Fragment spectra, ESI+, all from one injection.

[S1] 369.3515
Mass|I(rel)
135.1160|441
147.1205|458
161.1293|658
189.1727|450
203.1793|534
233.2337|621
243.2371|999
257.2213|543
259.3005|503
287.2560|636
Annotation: Tentative composition C27H45+. This scan alone may not settle the call. Some main peaks are unassigned, so the spectrum may be mixed. Retention 1784 s.

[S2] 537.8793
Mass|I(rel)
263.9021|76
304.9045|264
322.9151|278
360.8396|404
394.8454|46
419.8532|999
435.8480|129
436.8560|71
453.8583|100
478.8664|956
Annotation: Likely inorganic or metal-containing ion. Retention 1790 s.

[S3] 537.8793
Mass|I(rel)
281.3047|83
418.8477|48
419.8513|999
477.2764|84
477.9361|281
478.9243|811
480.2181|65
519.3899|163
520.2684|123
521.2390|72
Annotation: Likely inorganic or metal-containing ion. This scan alone may not settle the call. Retention 1791 s.

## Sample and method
Source: Homo sapiens
MS platform: LTQ Velos ETD
Clinical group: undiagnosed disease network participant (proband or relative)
Method: LC-MS/MS lipidomics, positive mode
Material: blood plasma
Project: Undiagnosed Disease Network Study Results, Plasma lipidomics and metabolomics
